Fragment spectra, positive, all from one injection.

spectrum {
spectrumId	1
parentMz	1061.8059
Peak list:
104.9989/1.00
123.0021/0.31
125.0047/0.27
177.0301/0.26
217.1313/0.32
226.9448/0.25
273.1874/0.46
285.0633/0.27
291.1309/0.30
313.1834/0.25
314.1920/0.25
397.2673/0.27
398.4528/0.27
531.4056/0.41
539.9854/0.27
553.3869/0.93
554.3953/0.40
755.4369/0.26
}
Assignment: Tentative composition C66H109O10+. This ion alone may not settle the call. Some main peaks are unassigned, so the spectrum may be mixed. Retention time: 7.2 min.

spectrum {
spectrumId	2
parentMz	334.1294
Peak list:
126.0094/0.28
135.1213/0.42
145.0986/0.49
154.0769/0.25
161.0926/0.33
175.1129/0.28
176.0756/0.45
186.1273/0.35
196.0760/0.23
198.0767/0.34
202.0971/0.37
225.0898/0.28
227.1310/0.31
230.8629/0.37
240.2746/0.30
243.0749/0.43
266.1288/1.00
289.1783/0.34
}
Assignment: Tentative composition C12H25NNaO6S+. The call may need more than this one scan. Retention time: 6.6 min.

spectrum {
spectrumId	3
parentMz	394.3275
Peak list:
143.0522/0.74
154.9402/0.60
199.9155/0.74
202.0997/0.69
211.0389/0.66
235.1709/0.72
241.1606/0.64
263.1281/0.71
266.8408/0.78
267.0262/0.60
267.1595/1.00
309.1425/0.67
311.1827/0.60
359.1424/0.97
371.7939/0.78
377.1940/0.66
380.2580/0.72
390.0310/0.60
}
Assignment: Tentative composition C22H45NNaO3+. This ion alone may not settle the call. Some main peaks are unassigned, so the spectrum may be mixed. Retention time: 6.0 min.

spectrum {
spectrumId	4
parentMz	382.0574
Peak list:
196.1084/0.10
231.0383/0.13
245.0204/0.10
245.0429/0.13
280.0070/0.11
287.0335/0.72
288.0326/0.17 <C16H12Cl2N+ (C2H6O4 lost)>
289.0310/0.26
290.0305/0.11 <C12H14Cl2NO3+ (C6H4O lost)>
301.0495/0.20
303.0378/0.13 <C16H12ClO4+ (C2H6ClN lost)>
318.0528/0.12 <C16H13ClNO4+ (C2H5Cl lost)>
354.0303/1.00 <C16H14Cl2NO4+ (C2H4 lost)>
355.0316/0.13
356.0252/0.52
357.0357/0.19
358.0573/0.10
382.0574/0.11 <C18H18Cl2NO4+ (precursor)>
}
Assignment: Likely Dehydrofelodipine, CCOC(=O)c1c(C)nc(C)c(C(=O)OC)c1-c1cccc(Cl)c1Cl (C18H17Cl2NO4, [M+H]+). Retention time: 5.6 min.

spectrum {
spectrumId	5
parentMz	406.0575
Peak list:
172.9536/0.34
176.9534/0.26
178.0426/0.33 <C10H9ClN+>
210.0768/1.00 <C10H12NO4+>
211.0771/0.34 <C14H11O2+>
238.1057/0.99
242.0370/0.40 <C14H9ClNO+>
245.0360/0.33
267.1683/0.33
280.0150/0.59 <C10H12Cl2NO4+>
288.0374/0.79 <C13H12ClNNaO3+>
302.0547/0.38
304.0521/0.27
307.0117/0.27
324.0235/0.38
326.0171/0.63
328.0159/0.29 <C14H12Cl2NO4+ (C4H7Na lost)>
340.0291/0.52
}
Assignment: Tentatively felodipine, CCOC(=O)C1=C(C)NC(C)=C(C(=O)OC)C1c1cccc(Cl)c1Cl (C18H19Cl2NO4, [M+Na]+). Retention time: 5.7 min.
Ranked candidates for C18H19Cl2NO4 [M+Na]+: felodipine, CCOC(=O)C1=C(C)NC(C)=C(C(=O)OC)C1c1cccc(Cl)c1Cl (61%) | not listed (39%)

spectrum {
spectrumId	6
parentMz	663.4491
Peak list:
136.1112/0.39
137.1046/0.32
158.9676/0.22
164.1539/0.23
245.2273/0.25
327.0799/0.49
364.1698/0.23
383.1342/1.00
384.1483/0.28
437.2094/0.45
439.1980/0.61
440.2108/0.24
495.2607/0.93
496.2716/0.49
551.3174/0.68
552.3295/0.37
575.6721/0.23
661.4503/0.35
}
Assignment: Tentative composition C42H64O4P+. A better scan would help confirm this. Retention time: 8.8 min.

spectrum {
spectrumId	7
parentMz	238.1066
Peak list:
104.0485/0.43 <C7H6N+>
122.0614/0.31 <C7H8NO+>
125.0237/0.57 <C6H5O3+>
149.0509/0.41
150.0544/1.00 <C8H8NO2+ (C4H8O2 lost)>
155.0493/0.41 <C11H7O+ (CH9NO3 lost)>
159.0678/0.48
162.0362/0.35
164.0746/0.36
176.1389/0.24
178.0479/0.80 <C9H8NO3+ (C3H8O lost)>
193.0774/0.44
193.9052/0.32
197.9421/0.26
200.8483/0.32
210.0749/0.45 <C10H12NO4+ (C2H4 lost)>
213.1290/0.30
215.0190/0.43
}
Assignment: Ion C12H16NO4+, likely [M+H]+ of C12H15NO4; structure open. Retention time: 5.7 min.
Ranked candidates for C12H15NO4 [M+H]+: Ethopabate, CCOc1cc(NC(C)=O)ccc1C(=O)OC (30%) | not listed (70%)

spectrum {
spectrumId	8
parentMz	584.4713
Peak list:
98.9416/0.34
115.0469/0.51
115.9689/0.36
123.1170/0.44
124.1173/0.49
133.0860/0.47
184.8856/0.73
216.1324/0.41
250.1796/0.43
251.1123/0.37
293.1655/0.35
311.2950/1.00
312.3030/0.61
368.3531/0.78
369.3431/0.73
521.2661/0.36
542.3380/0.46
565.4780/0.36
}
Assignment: Tentative composition C34H64NO6+. What was isolated is the M+2 isotope of that ion. Retention time: 6.9 min.

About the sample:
Instrument: maXis
Run type: standard
Dose: 10 µM
Extract: methanol
Title: NIH Pharmacologically Active Library
Accession: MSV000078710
